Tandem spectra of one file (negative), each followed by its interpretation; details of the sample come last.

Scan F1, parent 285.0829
strong (>30%): 105.0182 [C3H5O4-]
weak (<5%): 72.9918 75.0074 149.0446
Tentatively O=C(OC(O)C(O)C(O)C(O)C(O)CO)C(O)CO or a related isomer (C9H18O10, [M-H]-). Observed at 7.7 min. Collision energy 30.
Candidates, with the chance of each: 0.39 O=C(OC(O)C(O)C(O)C(O)C(O)CO)C(O)CO as [M-H]- | 0.06 O=C(OCC(O)C(O)C(O)CO)C(O)CO as [M+HCOO]- (in silico) | 0.05 3-(1,2,3,4,5,6-hexahydroxyhexoxy)-2-hydroxypropanoic acid, O=C(O)C(O)COC(O)C(O)C(O)C(O)C(O)CO as [M-H]- | 0.50 something else

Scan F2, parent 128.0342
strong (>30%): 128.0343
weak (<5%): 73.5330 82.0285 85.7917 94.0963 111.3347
Composition C5H6NO3-; not identified further. A better scan would help confirm this. Observed at 7.7 min. Collision energy 30.

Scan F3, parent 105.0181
strong (>30%): 72.9918 [C2HO3- loss of CH4O] 75.0075 [C2H3O3- loss of CH2O] 105.0182 [C3H5O4- (precursor)]
medium (5-30%): 59.0125 [C2H3O2- loss of CH2O2]
Tentative composition C3H5O4-. Observed at 7.7 min. Collision energy 30.

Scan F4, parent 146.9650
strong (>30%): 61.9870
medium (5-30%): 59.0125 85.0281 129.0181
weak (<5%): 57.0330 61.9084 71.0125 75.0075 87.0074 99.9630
Reads as inorganic or metal-containing ion. A better scan would help confirm this. Observed at 7.7 min. Collision energy 30.

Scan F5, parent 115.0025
strong (>30%): 71.0126 [C3H3O2- loss of CO2]
medium (5-30%): 115.0026 [C4H3O4- (precursor)]
weak (<5%): 56.5559 63.6691 64.3880 77.1579
C4H3O4-; most likely C4H4O4 as [M-H]-. No structure assigned. A better scan would help confirm this. Observed at 7.7 min. Collision energy 30.
Candidates for C4H4O4 [M-H]-, with the chance of each: 0.33 Fumaric acid, O=C(O)C=CC(=O)O | 0.05 2-oxooxetane-3-carboxylic acid, O=C(O)C1COC1=O | 0.03 3-hydroxy-4-oxobut-2-enoic acid, O=CC(O)=CC(=O)O | 0.59 something else

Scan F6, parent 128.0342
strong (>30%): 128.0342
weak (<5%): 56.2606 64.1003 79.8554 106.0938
Tentative composition C5H6NO3-. A better scan would help confirm this. Observed at 7.7 min. Collision energy 30.

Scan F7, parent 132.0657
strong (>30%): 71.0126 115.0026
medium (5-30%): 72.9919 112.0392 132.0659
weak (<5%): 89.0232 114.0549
Tentative composition C5H10NO3-. Observed at 7.7 min. Collision energy 30.

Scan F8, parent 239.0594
strong (>30%): 133.0318 [C5H9O2S-] 151.0425 [C5H11O3S- loss of C3H4O3] 239.0596 [C8H15O6S- (precursor)]
medium (5-30%): 73.0104 [C3H5S-] 103.0213 [C4H7OS-] 136.9849 154.9952
weak (<5%): 64.9118 87.0076 [C3H3O3-] 170.9694
Tentative composition C8H15O6S-. Observed at 7.7 min. Collision energy 30.

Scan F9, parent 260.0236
strong (>30%): 128.0343 [C5H6NO3-] 180.0660 [C9H10NO3- loss of SO3] 199.0067 [C8H7O4S- loss of CH3NO2] 260.0236 [C9H10NO6S- (precursor)]
medium (5-30%): 79.9560 119.0490 [C8H7O-] 200.0561 [C8H10NO5- loss of COS] 215.0008 [C8H7O5S- loss of CH3NO]
weak (<5%): 93.0333 128.0963 132.0292 [C4H6NO4-] 163.0391 [C9H7O3- loss of H3NO3S] 170.0088 170.0450 [C7H8NO4- loss of C2H2O2S] 175.0228 185.9989 212.2333 219.8968
Tentatively tyrosine O-sulfate, NC(Cc1ccc(OS(=O)(=O)O)cc1)C(=O)O (C9H11NO6S, [M-H]-). Class: Carboxylic acids and derivatives. Observed at 7.8 min. Collision energy 30.
Candidates for C9H11NO6S [M-H]-, with the chance of each: 0.64 tyrosine O-sulfate, NC(Cc1ccc(OS(=O)(=O)O)cc1)C(=O)O | 0.36 something else

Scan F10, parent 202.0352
strong (>30%): 114.0185 [C4H4NO3- loss of C3H4O3] 142.0136 [C5H4NO4- loss of C2H4O2] 202.0353 [C7H8NO6- (precursor)]
weak (<5%): 70.0287 86.0234
Tentative composition C7H8NO6-. Observed at 7.8 min. Collision energy 30.

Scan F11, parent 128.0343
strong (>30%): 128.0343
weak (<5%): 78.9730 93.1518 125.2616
Composition C5H6NO3-; not identified further. A better scan would help confirm this. Observed at 7.8 min. Collision energy 30.

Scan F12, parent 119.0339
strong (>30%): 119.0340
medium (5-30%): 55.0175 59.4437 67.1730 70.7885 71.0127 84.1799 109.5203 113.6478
Tentative composition C4H7O4-. A better scan would help confirm this. Observed at 7.8 min. Collision energy 30.

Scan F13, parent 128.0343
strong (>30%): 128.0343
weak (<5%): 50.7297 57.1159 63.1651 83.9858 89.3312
Composition C5H6NO3-; not identified further. A better scan would help confirm this. Observed at 7.8 min. Collision energy 30.

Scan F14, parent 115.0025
strong (>30%): 71.0126 [C3H3O2- loss of CO2]
medium (5-30%): 115.0024 [C4H3O4- (precursor)]
weak (<5%): 60.6096 110.1326 112.4285
C4H3O4-; most likely C4H4O4 as [M-H]-. No structure assigned. A better scan would help confirm this. Observed at 7.9 min. Collision energy 30.
Candidates for C4H4O4 [M-H]-, with the chance of each: 0.33 Fumaric acid, O=C(O)C=CC(=O)O | 0.03 3-hydroxy-4-oxobut-2-enoic acid, O=CC(O)=CC(=O)O | 0.03 2-methyl-3-oxooxirane-2-carboxylic acid, CC1(C(=O)O)OC1=O | 0.61 something else

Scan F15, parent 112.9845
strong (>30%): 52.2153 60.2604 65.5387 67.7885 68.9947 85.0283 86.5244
Composition C2F3O2-; not identified further. A better scan would help confirm this. Some main peaks are unassigned, so the spectrum may be mixed. Observed at 7.9 min. Collision energy 30.

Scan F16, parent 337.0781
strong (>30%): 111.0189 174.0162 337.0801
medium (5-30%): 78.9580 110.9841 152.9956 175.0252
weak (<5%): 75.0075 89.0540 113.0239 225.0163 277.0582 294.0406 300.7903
Neutral losses: C6H10O5 to 175.0252. Small ions: 75.0075 C2H3O3-. Tentative formulas, best first: C11H18N2O8P-, score 0.39. Observed at 7.9 min. Collision energy 30.

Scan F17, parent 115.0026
strong (>30%): 71.0125 [C3H3O2- loss of CO2]
medium (5-30%): 115.0023 [C4H3O4- (precursor)]
weak (<5%): 60.2943 95.0103
C4H3O4-; most likely C4H4O4 as [M-H]-. No structure assigned. A better scan would help confirm this. Observed at 7.9 min. Collision energy 30.
Candidates for C4H4O4 [M-H]-, with the chance of each: 0.33 Fumaric acid, O=C(O)C=CC(=O)O | 0.03 3-hydroxy-4-oxobut-2-enoic acid, O=CC(O)=CC(=O)O | 0.03 2-methyl-3-oxooxirane-2-carboxylic acid, CC1(C(=O)O)OC1=O | 0.61 something else

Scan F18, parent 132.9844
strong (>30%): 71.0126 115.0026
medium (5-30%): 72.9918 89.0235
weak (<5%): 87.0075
Small ions: 72.9918 C2HO3-, 71.0126 C3H3O2-. The spectrum may be mixed. Observed at 7.9 min. Collision energy 30.

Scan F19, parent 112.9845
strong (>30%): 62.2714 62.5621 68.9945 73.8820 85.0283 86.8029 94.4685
Tentative composition C2F3O2-. Some main peaks are unassigned, so the spectrum may be mixed. Observed at 8.0 min. Collision energy 30.

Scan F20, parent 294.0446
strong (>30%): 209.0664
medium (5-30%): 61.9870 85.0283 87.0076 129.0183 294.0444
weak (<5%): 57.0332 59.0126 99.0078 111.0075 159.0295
Tentative formulas, best first: C13H12NO5S-, score 0.63. The first would be C13H13NO5S as [M-H]-. If C13H12NO5S-: main product ions: 159.0295 C6H7O5-, 129.0183 C5H5O4-, 87.0076 C3H3O3-, 85.0283 C4H5O2-. Observed at 8.0 min. Collision energy 30.

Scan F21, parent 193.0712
strong (>30%): 175.0606 [C7H11O5- loss of H2O] 193.0712 [C7H13O6- (precursor)]
medium (5-30%): 59.0125 [C2H3O2-] 69.0333 [C4H5O-] 115.0388 [C5H7O3- loss of C2H6O3]
weak (<5%): 71.0126 72.9919 73.0283 [C3H5O2-] 83.0490 85.0283 [C4H5O2-] 94.9791 95.0491 97.0283 [C5H5O2- loss of C2H8O4] 103.0029 105.0178 [C3H5O4- loss of C4H8O2] 129.0550 131.0337 131.0707
Tentative composition C7H13O6-. Observed at 8.0 min. Collision energy 30.
Candidates for C7H14O6 [M-H]-, with the chance of each: 0.28 2,4,6,7-tetrahydroxyheptanoic acid, O=C(O)C(O)CC(O)CC(O)CO | 0.09 3,5,6,7-tetrahydroxyheptanoic acid, O=C(O)CC(O)CC(O)C(O)CO | 0.08 4,5,6,7-tetrahydroxyheptanoic acid, O=C(O)CCC(O)C(O)C(O)CO | 0.06 2,5,6,7-tetrahydroxyheptanoic acid, O=C(O)C(O)CCC(O)C(O)CO | 0.03 2,3,4,6-tetrahydroxy-5-methylhexanoic acid, CC(CO)C(O)C(O)C(O)C(=O)O | 0.46 something else

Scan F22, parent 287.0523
strong (>30%): 111.0189 [C4H3N2O2-]
weak (<5%): 111.0416
Tentative composition C10H11N2O8-. Observed at 8.0 min. Collision energy 30.

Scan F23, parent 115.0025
strong (>30%): 71.0126 [C3H3O2- loss of CO2]
medium (5-30%): 115.0026 [C4H3O4- (precursor)]
weak (<5%): 70.1242 70.8667 83.4466 99.4655
C4H3O4-; most likely C4H4O4 as [M-H]-. No structure assigned. A better scan would help confirm this. Observed at 8.0 min. Collision energy 30.
Candidates for C4H4O4 [M-H]-, with the chance of each: 0.33 Fumaric acid, O=C(O)C=CC(=O)O | 0.05 2-oxooxetane-3-carboxylic acid, O=C(O)C1COC1=O | 0.03 3-hydroxy-4-oxobut-2-enoic acid, O=CC(O)=CC(=O)O | 0.59 something else

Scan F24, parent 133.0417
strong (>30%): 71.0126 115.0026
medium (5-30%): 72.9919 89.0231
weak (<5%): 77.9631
Unassigned. The spectrum may be mixed. Observed at 8.0 min. Collision energy 30.

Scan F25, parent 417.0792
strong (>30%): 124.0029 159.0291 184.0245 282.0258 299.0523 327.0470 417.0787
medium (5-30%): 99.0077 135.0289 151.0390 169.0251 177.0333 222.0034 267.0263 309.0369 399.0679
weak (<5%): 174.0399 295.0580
Tentative formulas, best first: C15H17N2O12-, score 0.59. The first would be C15H18N2O12 as [M-H]-. If C15H17N2O12-: fragment formulas: 399.0679 C15H15N2O11-, 327.0470 C12H11N2O9-, 309.0369 C12H9N2O8-, 299.0523 C11H11N2O8-, 267.0263 C10H7N2O7-, 184.0245 C7H6NO5-, 169.0251 C6H5N2O4-, 159.0291 C6H7O5-, 151.0390 C8H7O3-, 135.0289 C4H7O5-, 99.0077 C4H3O3-. Observed at 8.0 min. Collision energy 30.

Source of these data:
Organism: Arabidopsis thaliana
Acquired on: Thermo Q Exactive HF hybrid Orbitrap
Material: plant tissue
Method: HILIC amide, negative mode
Dataset: Arabidopsis Nit1 knockout metabolomics
